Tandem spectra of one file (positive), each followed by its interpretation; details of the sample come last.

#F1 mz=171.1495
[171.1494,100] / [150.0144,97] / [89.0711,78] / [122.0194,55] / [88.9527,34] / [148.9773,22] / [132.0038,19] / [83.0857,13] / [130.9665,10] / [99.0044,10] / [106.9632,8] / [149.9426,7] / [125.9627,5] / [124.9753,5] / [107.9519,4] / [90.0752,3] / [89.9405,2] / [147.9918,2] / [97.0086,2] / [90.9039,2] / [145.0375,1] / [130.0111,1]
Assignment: Ion formula probably C9H19N2O+. This spectrum alone may not be enough to confirm it. Some main peaks are unassigned, so the spectrum may be mixed. It comes off at 4.4 min.

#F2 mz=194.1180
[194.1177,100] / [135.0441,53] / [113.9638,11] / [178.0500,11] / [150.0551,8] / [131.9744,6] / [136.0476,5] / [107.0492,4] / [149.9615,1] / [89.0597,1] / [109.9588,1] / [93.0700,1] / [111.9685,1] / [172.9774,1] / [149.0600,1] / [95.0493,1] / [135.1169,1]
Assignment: Likely formula C11H15NO2 ([M+H]+, ion C11H16NO2+). Estimated probability 0.74. It comes off at 4.4 min.
Peak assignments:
- 107.0492 C7H7O+ (C4H9NO lost)
- 135.0441 C8H7O2+ (C3H9N lost)
- 150.0551 C8H8NO2+ (C3H8 lost)
- 194.1177 C11H16NO2+ precursor

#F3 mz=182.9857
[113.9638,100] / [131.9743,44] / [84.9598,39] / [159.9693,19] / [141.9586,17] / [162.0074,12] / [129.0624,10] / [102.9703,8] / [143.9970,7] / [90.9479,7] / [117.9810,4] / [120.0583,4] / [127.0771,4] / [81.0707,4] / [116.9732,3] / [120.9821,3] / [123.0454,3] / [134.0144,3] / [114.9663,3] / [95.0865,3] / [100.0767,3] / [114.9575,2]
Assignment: Reads as inorganic or metal-containing ion. Estimated probability 0.80. It comes off at 4.4 min.

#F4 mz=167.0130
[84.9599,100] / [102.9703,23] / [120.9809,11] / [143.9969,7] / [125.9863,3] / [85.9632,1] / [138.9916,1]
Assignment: Reads as calcium adduct ion (CaC5H7N2O2+). Estimated probability 0.89. It comes off at 4.4 min.

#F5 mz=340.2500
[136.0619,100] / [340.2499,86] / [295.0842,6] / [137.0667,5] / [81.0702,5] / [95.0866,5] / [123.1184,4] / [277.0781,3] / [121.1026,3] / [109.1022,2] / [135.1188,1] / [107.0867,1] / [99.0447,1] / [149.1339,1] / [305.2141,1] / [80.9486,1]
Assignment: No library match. No formula scored well. Small ions: 136.0619 C5H6N5+, 81.0702 C6H9+. It comes off at 4.4 min.

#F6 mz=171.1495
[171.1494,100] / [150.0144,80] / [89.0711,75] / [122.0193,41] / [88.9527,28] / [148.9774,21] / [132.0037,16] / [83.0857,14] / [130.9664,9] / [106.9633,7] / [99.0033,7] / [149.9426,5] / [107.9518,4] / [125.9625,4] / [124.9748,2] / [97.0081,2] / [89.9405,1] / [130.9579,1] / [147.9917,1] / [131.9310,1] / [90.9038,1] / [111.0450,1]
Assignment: Ion formula probably C9H19N2O+. This spectrum alone may not be enough to confirm it. It comes off at 4.5 min.

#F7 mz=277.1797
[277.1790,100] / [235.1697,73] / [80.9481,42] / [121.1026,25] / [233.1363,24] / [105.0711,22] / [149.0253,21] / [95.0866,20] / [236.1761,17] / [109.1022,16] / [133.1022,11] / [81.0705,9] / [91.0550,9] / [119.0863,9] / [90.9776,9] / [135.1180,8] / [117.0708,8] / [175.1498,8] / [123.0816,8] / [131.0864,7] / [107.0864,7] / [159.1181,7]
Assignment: The ion is C17H25O3+. A better scan would help confirm this. Estimated probability 0.96. It comes off at 4.5 min.
Chance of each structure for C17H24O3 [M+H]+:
- Onchidal, C=C1CCCC(C)(C)C1CC=C(C=O)C=COC(C)=O, p=0.11
- (3-formyl-7,11-dimethyldodeca-1,3,6,10-tetraenyl) acetate, CC(=O)OC=CC(C=O)=CCC=C(C)CCC=C(C)C, p=0.05
- CC(=O)OC=CC(C=O)=CCC1C(C)=CCCC1(C)C, p=0.04
- not listed, p=0.80
Peak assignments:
- 81.0705 C6H9+
- 91.0550 C7H7+
- 95.0866 C7H11+
- 107.0864 C8H11+
- 109.1022 C8H13+
- 117.0708 C9H9+
- 119.0863 C9H11+
- 131.0864 C10H11+
- 133.1022 C10H13+
- 235.1697 C15H23O2+ (C2H2O lost)
- 236.1761 C15H24O2+•
- 277.1790 C17H25O3+ precursor

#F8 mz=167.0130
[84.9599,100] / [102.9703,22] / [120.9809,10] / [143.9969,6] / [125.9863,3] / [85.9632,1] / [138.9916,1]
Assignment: Reads as calcium adduct ion (CaC5H7N2O2+). Estimated probability 0.89. It comes off at 4.5 min.

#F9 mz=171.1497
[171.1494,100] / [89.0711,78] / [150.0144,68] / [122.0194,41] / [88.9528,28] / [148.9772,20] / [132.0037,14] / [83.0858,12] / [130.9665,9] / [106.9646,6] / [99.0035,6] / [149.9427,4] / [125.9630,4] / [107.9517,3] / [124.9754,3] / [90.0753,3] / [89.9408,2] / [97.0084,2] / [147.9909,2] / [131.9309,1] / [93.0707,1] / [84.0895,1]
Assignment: Ion formula probably C9H19N2O+. This spectrum alone may not be enough to confirm it. It comes off at 4.6 min.

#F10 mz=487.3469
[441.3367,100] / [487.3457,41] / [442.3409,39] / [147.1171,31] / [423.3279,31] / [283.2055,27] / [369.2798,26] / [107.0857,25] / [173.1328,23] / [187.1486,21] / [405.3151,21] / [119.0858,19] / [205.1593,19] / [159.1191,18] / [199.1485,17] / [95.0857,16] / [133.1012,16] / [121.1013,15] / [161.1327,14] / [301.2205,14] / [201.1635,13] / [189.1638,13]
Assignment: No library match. No formula scored well. Small ions: 173.1328 C13H17+, 161.1327 C12H17+, 147.1171 C11H15+, 133.1012 C10H13+, 121.1013 C9H13+, 119.0858 C9H11+, 107.0857 C8H11+, 95.0857 C7H11+. It comes off at 4.6 min.

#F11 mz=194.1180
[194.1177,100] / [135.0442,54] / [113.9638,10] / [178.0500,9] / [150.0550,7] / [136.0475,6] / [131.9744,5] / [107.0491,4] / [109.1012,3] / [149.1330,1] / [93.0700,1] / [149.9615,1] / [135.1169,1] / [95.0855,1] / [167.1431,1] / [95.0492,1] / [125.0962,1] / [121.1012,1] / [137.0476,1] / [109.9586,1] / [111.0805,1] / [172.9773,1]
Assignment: Likely formula C11H15NO2 ([M+H]+, ion C11H16NO2+). Estimated probability 0.73. It comes off at 4.6 min.
Peak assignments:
- 107.0491 C7H7O+ (C4H9NO lost)
- 109.1012 C8H13+ (C3H3NO2 lost)
- 135.0442 C8H7O2+ (C3H9N lost)
- 150.0550 C8H8NO2+ (C3H8 lost)
- 194.1177 C11H16NO2+ precursor

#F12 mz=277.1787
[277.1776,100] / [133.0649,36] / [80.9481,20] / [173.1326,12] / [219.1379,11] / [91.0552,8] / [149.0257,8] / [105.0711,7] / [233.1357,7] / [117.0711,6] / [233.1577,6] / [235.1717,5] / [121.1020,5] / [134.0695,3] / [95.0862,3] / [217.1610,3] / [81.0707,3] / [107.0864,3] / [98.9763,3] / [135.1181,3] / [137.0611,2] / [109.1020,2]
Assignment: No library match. No formula scored well. Small ions: 173.1326 C13H17+, 121.1020 C9H13+, 109.1020 C8H13+, 107.0864 C8H11+, 95.0862 C7H11+, 81.0707 C6H9+. It comes off at 4.6 min.

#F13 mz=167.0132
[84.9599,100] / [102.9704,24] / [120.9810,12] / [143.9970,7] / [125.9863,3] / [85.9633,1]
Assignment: Reads as inorganic or metal-containing ion. Estimated probability 0.80. It comes off at 4.6 min.

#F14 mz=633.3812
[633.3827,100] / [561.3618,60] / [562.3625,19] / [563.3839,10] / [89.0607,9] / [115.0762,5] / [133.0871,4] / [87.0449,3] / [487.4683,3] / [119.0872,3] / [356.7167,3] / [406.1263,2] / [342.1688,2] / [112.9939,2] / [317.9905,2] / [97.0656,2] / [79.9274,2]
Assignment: Ion formula probably C30H58NaO12+. Estimated probability 0.51. It comes off at 4.7 min.
Peak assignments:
- 87.0449 C4H7O2+
- 89.0607 C4H9O2+
- 115.0762 C6H11O2+
- 633.3827 C30H58NaO12+ precursor

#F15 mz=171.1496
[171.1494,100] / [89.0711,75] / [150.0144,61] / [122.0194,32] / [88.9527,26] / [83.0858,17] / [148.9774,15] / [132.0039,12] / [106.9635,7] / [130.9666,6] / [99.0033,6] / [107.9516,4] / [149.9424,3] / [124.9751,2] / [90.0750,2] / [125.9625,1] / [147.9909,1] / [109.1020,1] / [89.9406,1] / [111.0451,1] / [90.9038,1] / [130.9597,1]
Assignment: Ion formula probably C9H19N2O+. This spectrum alone may not be enough to confirm it. It comes off at 4.7 min.

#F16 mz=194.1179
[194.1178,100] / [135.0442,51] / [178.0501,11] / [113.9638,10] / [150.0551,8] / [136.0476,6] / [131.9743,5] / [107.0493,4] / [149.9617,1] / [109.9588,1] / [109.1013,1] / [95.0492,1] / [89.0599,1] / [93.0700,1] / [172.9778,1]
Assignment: Likely formula C11H15NO2 ([M+H]+, ion C11H16NO2+). Estimated probability 0.74. It comes off at 4.7 min.
Peak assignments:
- 107.0493 C7H7O+ (C4H9NO lost)
- 135.0442 C8H7O2+ (C3H9N lost)
- 150.0551 C8H8NO2+ (C3H8 lost)
- 194.1178 C11H16NO2+ precursor

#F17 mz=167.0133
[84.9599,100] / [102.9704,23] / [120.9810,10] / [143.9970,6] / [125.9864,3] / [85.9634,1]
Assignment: Reads as inorganic or metal-containing ion. Estimated probability 0.80. It comes off at 4.7 min.

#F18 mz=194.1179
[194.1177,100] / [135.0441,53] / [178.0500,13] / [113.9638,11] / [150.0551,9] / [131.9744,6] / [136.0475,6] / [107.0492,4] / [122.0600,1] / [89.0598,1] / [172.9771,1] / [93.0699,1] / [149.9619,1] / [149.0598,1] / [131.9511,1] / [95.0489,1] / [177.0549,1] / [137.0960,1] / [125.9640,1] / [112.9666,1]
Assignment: Likely formula C11H15NO2 ([M+H]+, ion C11H16NO2+). Estimated probability 0.74. It comes off at 4.8 min.
Peak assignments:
- 107.0492 C7H7O+ (C4H9NO lost)
- 135.0441 C8H7O2+ (C3H9N lost)
- 150.0551 C8H8NO2+ (C3H8 lost)
- 194.1177 C11H16NO2+ precursor

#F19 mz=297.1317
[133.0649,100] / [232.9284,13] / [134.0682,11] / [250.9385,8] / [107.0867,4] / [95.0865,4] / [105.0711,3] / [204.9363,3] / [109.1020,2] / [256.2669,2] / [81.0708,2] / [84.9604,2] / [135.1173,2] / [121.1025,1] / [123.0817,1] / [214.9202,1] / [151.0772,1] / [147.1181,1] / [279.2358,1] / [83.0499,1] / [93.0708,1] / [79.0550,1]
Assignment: Likely formula C15H20O6 ([M+H]+, ion C15H21O6+). Estimated probability 0.86. It comes off at 4.8 min.
Peak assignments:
- 133.0649 C9H9O+

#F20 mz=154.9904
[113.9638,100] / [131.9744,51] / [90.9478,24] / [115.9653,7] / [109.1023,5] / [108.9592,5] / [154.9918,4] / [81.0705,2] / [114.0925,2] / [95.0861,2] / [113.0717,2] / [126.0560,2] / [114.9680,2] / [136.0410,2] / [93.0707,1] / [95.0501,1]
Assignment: Reads as inorganic or metal-containing ion. Estimated probability 0.80. It comes off at 4.8 min.

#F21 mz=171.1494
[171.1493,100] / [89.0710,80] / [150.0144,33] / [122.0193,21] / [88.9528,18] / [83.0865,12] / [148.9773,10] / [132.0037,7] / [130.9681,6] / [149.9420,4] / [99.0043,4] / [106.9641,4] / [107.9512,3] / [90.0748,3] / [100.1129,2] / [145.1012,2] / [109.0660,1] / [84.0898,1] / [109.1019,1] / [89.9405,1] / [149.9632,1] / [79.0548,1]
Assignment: Likely formula C9H18N2O ([M+H]+, ion C9H19N2O+). A better scan would help confirm this. Estimated probability 0.78. It comes off at 4.8 min.
Peak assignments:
- 83.0865 C6H11+ (C3H8N2O lost)
- 89.0710 C3H9N2O+ (C6H10 lost)
- 171.1493 C9H19N2O+ precursor

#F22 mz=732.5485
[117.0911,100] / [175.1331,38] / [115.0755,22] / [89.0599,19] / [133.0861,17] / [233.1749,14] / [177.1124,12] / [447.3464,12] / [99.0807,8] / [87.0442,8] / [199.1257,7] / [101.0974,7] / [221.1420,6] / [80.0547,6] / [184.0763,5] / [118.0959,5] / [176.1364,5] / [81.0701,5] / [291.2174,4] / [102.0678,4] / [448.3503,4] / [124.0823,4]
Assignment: [M+NH4]+ of C36H74O13; best candidate, uncertain: PPG (12), CC(O)COC(C)COC(C)COC(C)COC(C)COC(C)COC(C)COC(C)COC(C)COC(C)COC(C)COC(C)CO. Estimated probability 0.67. It comes off at 5.0 min.
Chance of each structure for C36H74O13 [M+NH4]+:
- PPG (12), CC(O)COC(C)COC(C)COC(C)COC(C)COC(C)COC(C)COC(C)COC(C)COC(C)COC(C)COC(C)CO, p=0.67
- OCCCOCCCOCCCOCCCOCCCOCCCOCCCOCCCOCCCOCCCOCCCOCCCO, p=0.05
- not listed, p=0.28
Peak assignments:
- 81.0701 C6H9+
- 87.0442 C4H7O2+
- 89.0599 C4H9O2+
- 99.0807 C6H11O+
- 115.0755 C6H11O2+
- 117.0911 C6H13O2+
- 133.0861 C6H13O3+
- 175.1331 C9H19O3+
- 177.1124 C8H17O4+
- 184.0763 C12H10NO+
- 233.1749 C12H25O4+
- 291.2174 C15H31O5+

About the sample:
Organism: Zea mays with Bacillus subtilis
Mass spectrometer: Q-Exactive
Study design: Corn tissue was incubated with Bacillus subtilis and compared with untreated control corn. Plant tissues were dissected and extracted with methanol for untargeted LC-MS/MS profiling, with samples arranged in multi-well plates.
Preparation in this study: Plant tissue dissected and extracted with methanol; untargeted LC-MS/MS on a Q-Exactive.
Sample: treatment: Bacillus subtilis inoculation; material: corn plant tissue; extract: methanol
Study: Corn-Bacillus Interaction V
